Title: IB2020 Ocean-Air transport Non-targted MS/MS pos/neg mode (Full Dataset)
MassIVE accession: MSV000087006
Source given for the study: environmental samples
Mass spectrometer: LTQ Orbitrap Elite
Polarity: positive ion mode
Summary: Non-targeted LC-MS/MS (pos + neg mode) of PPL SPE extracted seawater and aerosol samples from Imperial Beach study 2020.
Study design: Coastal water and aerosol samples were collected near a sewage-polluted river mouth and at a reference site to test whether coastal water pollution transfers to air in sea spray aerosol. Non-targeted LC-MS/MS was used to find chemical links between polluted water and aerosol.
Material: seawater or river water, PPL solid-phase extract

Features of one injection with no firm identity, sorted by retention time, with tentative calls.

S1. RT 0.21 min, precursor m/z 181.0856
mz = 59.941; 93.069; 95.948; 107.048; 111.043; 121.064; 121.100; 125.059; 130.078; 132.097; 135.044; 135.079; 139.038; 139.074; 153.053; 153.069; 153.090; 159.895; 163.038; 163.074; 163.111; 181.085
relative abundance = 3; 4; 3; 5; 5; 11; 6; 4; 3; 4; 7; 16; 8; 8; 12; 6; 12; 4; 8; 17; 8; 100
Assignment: Ion C10H13O3+, likely [M+H]+ of C10H12O3; structure open.
Possible structures for C10H12O3 [M+H]+ (probability): Anisyl acetate, COc1ccc(COC(C)=O)cc1, p=0.21 | COc1ccc(CCC(=O)O)cc1, p=0.03 | something else, p=0.76
Assigned peaks: 181.085 C10H13O3+ precursor | 163.074 C10H11O2+ (loss of H2O) | 153.090 C9H13O2+ (loss of CO) | 153.053 C8H9O3+ (loss of C2H4) | 139.074 C8H11O2+ (loss of C2H2O) | 139.038 C7H7O3+ (loss of C3H6) | 135.079 C9H11O+ (loss of CH2O2) | 135.044 C8H7O2+ (loss of C2H6O) | 125.059 C7H9O2+ (loss of C3H4O) | 121.064 C8H9O+ (loss of C2H4O2) | 111.043 C6H7O2+ (loss of C4H6O) | 107.048 C7H7O+ (loss of C3H6O2) | 93.069 C7H9+ (loss of C3H4O3)

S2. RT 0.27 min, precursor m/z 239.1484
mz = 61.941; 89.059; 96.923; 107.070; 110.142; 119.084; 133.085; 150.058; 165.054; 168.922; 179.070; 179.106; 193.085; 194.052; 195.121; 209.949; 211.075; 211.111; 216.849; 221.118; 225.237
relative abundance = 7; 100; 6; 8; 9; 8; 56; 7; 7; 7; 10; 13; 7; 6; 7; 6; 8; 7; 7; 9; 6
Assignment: [M+H]+ of C10H22O6; a weak lead is pentaethylene glycol, OCCOCCOCCOCCOCCO or something close to it.
Possible structures for C10H22O6 [M+H]+ (probability): pentaethylene glycol, OCCOCCOCCOCCOCCO, p=0.38 | something else, p=0.62
Assigned peaks: 195.121 C8H19O5+ (loss of C2H4O) | 133.085 C6H13O3+ | 119.084 C9H11+ | 107.070 C4H11O3+ | 89.059 C4H9O2+

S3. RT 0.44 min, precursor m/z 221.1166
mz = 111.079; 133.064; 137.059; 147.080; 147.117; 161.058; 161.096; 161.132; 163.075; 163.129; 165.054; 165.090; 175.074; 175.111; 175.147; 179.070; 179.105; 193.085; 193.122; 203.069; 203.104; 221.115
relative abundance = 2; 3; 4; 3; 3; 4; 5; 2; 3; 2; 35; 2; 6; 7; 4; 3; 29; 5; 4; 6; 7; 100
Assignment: Ion C13H17O3+, likely [M+H]+ of C13H16O3; structure open.
Assigned peaks: 221.115 C13H17O3+ precursor | 203.104 C13H15O2+ (loss of H2O) | 193.122 C12H17O2+ (loss of CO) | 193.085 C11H13O3+ (loss of C2H4) | 179.105 C11H15O2+ (loss of C2H2O) | 179.070 C10H11O3+ (loss of C3H6) | 175.111 C12H15O+ (loss of CH2O2) | 175.074 C11H11O2+ (loss of C2H6O) | 165.090 C10H13O2+ (loss of C3H4O) | 165.054 C9H9O3+ (loss of C4H8) | 163.075 C10H11O2+ (loss of C3H6O) | 161.096 C11H13O+ (loss of C2H4O2) | 161.058 C10H9O2+ (loss of C3H8O) | 147.117 C11H15+ (loss of C2H2O3) | 147.080 C10H11O+ (loss of C3H6O2) | 137.059 C8H9O2+ (loss of C5H8O) | 133.064 C9H9O+ (loss of C4H8O2) | 111.079 C7H11O+

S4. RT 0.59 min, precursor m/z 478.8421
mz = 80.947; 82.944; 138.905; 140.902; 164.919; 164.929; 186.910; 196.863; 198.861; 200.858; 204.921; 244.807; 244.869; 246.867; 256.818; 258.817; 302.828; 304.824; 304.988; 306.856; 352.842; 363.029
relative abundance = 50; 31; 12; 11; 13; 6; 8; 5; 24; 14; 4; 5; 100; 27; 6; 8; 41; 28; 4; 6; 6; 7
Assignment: Likely inorganic or metal-containing ion.

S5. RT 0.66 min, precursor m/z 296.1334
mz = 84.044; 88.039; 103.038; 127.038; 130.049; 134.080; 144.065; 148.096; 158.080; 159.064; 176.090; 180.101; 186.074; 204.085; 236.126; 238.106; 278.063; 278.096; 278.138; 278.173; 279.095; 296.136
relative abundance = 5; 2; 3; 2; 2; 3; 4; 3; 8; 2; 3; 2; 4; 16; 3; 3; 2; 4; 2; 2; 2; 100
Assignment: Ranked ion formulas (unconfirmed): C11H22NO8+ (score 0.83, explains 73%). The first would be C11H21NO8 as [M+H]+. If C11H22NO8+: assigned ions: 204.085 C8H14NO5+, 186.074 C8H12NO4+, 180.101 C10H14NO2+, 176.090 C7H14NO4+, 159.064 C7H11O4+, 158.080 C7H12NO3+, 148.096 C6H14NO3+, 144.065 C6H10NO3+, 134.080 C5H12NO3+, 130.049 C5H8NO3+, 127.038 C6H7O3+, 103.038 C4H7O3+, 88.039 C3H6NO2+, 84.044 C4H6NO+. Precursor loses C6H10O5 to 134.080.

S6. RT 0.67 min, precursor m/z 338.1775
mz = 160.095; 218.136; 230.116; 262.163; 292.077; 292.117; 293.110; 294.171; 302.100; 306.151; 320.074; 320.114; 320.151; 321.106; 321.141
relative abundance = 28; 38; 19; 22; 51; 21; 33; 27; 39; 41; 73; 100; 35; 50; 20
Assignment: Precursor loses CH4O to 306.151. Low-mass fragments fit 160.095 C7H14NO3+.

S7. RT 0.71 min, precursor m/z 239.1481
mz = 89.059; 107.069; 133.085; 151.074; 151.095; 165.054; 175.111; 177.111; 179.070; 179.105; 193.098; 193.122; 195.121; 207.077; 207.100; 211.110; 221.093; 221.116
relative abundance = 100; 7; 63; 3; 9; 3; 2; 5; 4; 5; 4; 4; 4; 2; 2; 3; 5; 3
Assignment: [M+H]+ of C10H22O6; best candidate, uncertain: pentaethylene glycol, OCCOCCOCCOCCOCCO.
Possible structures for C10H22O6 [M+H]+ (probability): pentaethylene glycol, OCCOCCOCCOCCOCCO, p=0.60 | something else, p=0.40
Assigned peaks: 195.121 C8H19O5+ (loss of C2H4O) | 177.111 C8H17O4+ (loss of C2H6O2) | 151.095 C6H15O4+ (loss of C4H8O2) | 133.085 C6H13O3+ | 107.069 C4H11O3+ | 89.059 C4H9O2+

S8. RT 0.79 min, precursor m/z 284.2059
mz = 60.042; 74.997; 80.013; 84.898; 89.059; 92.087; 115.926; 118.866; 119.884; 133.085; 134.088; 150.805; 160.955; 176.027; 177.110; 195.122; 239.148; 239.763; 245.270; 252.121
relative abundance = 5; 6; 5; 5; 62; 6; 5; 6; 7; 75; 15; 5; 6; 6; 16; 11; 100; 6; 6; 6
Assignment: Ion C12H30NO6+, likely [M+NH4]+ of C12H26O6; structure open. This scan alone may not settle the call.
Assigned peaks: 239.148 C10H23O6+ (loss of C2H7N) | 195.122 C8H19O5+ (loss of C4H11NO) | 133.085 C6H13O3+ | 89.059 C4H9O2+

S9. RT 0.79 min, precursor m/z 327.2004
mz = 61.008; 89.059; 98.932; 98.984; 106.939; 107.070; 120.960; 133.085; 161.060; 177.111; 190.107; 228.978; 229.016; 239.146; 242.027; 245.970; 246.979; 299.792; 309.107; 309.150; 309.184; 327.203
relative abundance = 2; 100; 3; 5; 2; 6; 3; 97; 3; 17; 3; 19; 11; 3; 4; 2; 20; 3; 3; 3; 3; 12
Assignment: [M+H]+ of C14H30O8, probably heptaethylene glycol, OCCOCCOCCOCCOCCOCCOCCO. Class: Organooxygen compounds. This scan alone may not settle the call.
Possible structures for C14H30O8 [M+H]+ (probability): heptaethylene glycol, OCCOCCOCCOCCOCCOCCOCCO, p=0.89 | something else, p=0.11
Assigned peaks: 177.111 C8H17O4+ (piece *CCOCCOCCOCCO) | 133.085 C6H13O3+ (piece *CCOCCOCCO) | 107.070 C4H11O3+ (piece *OCCOCCO) | 89.059 C4H9O2+ (piece *CCOCCO)

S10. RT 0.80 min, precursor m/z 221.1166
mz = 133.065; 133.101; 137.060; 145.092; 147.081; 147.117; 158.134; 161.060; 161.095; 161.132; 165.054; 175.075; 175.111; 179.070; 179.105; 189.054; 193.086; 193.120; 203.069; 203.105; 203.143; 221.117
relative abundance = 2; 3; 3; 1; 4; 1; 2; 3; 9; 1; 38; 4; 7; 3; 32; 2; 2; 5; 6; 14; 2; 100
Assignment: Ranked ion formulas (unconfirmed): C13H17O3+ (score 0.95, explains 55%). If C13H17O3+: fragment formulas: 203.105 C13H15O2+, 193.120 C12H17O2+, 179.105 C11H15O2+, 179.070 C10H11O3+, 175.111 C12H15O+, 175.075 C11H11O2+, 165.054 C9H9O3+, 161.095 C11H13O+, 137.060 C8H9O2+, 133.101 C10H13+. Precursor loses H2O to 203.105, C2H2O to 179.105, C4H8 to 165.054, C2H4O2 to 161.095.

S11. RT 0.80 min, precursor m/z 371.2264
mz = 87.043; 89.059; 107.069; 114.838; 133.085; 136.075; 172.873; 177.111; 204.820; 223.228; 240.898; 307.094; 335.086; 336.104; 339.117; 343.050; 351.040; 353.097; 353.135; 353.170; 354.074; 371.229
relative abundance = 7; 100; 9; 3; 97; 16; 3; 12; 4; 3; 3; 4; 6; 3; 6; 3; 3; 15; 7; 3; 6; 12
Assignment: [M+H]+ of C16H34O9; best candidate, uncertain: Octaethylene glycol, OCCOCCOCCOCCOCCOCCOCCOCCO. This scan alone may not settle the call.
Possible structures for C16H34O9 [M+H]+ (probability): Octaethylene glycol, OCCOCCOCCOCCOCCOCCOCCOCCO, p=0.70 | something else, p=0.30
Assigned peaks: 371.229 C16H35O9+ precursor | 177.111 C8H17O4+ | 133.085 C6H13O3+ | 107.069 C4H11O3+ | 89.059 C4H9O2+ | 87.043 C4H7O2+

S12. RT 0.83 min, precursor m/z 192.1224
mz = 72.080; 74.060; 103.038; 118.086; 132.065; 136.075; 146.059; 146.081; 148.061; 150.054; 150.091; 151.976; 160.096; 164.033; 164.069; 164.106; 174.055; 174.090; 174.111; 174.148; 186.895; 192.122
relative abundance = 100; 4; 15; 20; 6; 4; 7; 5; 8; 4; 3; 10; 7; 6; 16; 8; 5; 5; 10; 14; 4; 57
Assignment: Ion C8H18NO4+, likely [M+H]+ of C8H17NO4; structure open.
Possible structures for C8H17NO4 [M+H]+ (probability): 2,3-dihydroxypropyl (2S)-2-amino-3-methylbutanoate, CC(C)C(N)C(=O)OCC(O)CO, p=0.25 | CC(C)C(NC(C)C(O)O)C(=O)O, p=0.09 | CC(C)C(N)C(=O)OC(CO)CO (in silico), p=0.03 | something else, p=0.63
Assigned peaks: 192.122 C8H18NO4+ precursor | 174.111 C8H16NO3+ (loss of H2O) | 160.096 C7H14NO3+ (loss of CH4O) | 146.081 C6H12NO3+ (loss of C2H6O) | 132.065 C5H10NO3+ (loss of C3H8O) | 118.086 C5H12NO2+ (loss of C3H6O2) | 103.038 C4H7O3+ (loss of C4H11NO) | 72.080 C4H10N+

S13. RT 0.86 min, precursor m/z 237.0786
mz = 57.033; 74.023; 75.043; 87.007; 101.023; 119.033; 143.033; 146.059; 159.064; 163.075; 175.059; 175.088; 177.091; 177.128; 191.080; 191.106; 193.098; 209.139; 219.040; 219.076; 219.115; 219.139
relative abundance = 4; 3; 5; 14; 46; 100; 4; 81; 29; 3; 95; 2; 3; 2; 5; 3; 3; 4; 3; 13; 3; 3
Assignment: Low-mass fragments fit 159.064 C7H11O4+, 119.033 C4H7O4+, 101.023 C4H5O3+, 87.007 C3H3O3+, 75.043 C3H7O2+.

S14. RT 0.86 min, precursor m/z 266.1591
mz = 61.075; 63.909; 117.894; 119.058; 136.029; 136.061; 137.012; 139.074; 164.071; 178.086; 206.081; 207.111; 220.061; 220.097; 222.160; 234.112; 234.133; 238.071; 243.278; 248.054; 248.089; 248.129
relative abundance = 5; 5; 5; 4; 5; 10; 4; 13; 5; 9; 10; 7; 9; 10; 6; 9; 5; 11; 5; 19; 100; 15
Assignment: Low-mass fragments fit 136.061 C5H6N5+, 61.075 C2H9N2+.

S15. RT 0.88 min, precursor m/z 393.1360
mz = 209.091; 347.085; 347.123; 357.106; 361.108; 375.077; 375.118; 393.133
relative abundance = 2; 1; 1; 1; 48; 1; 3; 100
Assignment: Ion formula probably C14H26NaO11+.
Assigned peaks: 393.133 C14H26NaO11+ precursor | 361.108 C13H22NaO10+ (loss of CH4O)

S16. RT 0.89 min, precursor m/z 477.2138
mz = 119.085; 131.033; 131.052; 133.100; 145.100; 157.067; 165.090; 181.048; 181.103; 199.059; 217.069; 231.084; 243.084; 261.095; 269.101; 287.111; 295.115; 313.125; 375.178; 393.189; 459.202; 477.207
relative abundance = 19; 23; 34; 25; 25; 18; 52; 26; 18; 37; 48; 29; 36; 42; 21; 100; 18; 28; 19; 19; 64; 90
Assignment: Ranked ion formulas (unconfirmed): C22H37O9S+ (score 0.31, explains 87%). Precursor loses H2O to 459.202. Low-mass fragments fit 165.090 C10H13O2+, 145.100 C11H13+, 133.100 C10H13+, 131.033 C5H7O4+, 119.085 C9H11+.

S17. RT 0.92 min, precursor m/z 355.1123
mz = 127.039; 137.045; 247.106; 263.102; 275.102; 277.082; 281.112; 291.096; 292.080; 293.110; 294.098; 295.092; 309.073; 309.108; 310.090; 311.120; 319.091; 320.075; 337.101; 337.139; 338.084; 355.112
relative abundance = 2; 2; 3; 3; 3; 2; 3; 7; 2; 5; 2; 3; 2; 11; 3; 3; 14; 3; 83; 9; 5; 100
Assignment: Ion C15H19N2O8+, likely [M+H]+ of C15H18N2O8; structure open.
Possible structures for C15H18N2O8 [M+H]+ (probability): O=C(O)CCCC(NC=CC1=CC(C(=O)O)=NC(C(=O)O)C1)C(=O)O (in silico), p=0.08 | Nc1c(CC(=O)O)c(N)c(CC(=O)O)c(CC(=O)O)c1CCC(=O)O, p=0.04 | Nc1c(CCC(=O)O)c(CC(=O)O)c(N)c(CC(=O)O)c1CC(=O)O, p=0.03 | something else, p=0.85
Assigned peaks: 355.112 C15H19N2O8+ precursor | 338.084 C15H16NO8+ (loss of NH3) | 337.101 C15H17N2O7+ (loss of H2O) | 319.091 C15H15N2O6+ (loss of 2 H2O) | 291.096 C14H15N2O5+ (loss of CH2O2 + H2O)

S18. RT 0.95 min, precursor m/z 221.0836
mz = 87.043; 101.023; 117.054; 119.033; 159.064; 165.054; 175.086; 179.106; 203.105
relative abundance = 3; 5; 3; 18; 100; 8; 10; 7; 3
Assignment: Ion formula probably C9H17O4S+.
Possible structures for C9H17O4S [M]+ (probability): COC(=O)CC(=O)OCCC[S+](C)C (in silico), p=0.10 | C[S+](C)CCCOC(=O)CCC(=O)O (in silico), p=0.03 | something else, p=0.87
Assigned peaks: 159.064 C7H11O4+ (loss of C2H6S) | 119.033 C4H7O4+ | 101.023 C4H5O3+

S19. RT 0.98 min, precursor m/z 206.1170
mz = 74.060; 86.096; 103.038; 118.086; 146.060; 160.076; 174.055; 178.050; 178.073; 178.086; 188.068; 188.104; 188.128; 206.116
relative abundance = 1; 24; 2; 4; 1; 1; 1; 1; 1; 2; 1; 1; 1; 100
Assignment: Ion formula C12H16NO2+; adduct and structure open. This scan alone may not settle the call.
Assigned peaks: 206.116 C12H16NO2+ precursor | 118.086 C5H12NO2+ (loss of C7H4) | 86.096 C5H12N+

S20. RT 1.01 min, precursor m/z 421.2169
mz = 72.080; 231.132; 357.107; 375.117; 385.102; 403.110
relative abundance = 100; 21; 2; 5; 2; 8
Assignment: Ranked ion formulas (unconfirmed): C18H33N2O9+ (score 0.37, explains 46%). Low-mass fragments fit 72.080 C4H10N+.

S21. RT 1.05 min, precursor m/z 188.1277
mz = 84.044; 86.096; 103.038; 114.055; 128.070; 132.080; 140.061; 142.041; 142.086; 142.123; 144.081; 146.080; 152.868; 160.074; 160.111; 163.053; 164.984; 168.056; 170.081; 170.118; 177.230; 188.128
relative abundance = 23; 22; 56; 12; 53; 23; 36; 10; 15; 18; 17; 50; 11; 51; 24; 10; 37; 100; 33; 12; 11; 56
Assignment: Ion formula probably C9H18NO3+.

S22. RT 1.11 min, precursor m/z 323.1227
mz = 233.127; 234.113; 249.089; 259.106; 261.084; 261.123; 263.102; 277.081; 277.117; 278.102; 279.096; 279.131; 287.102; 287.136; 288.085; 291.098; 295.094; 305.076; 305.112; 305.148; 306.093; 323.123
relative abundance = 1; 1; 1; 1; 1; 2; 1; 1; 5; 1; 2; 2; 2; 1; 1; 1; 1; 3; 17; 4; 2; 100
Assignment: Ion formula C15H19N2O6+; adduct and structure open.
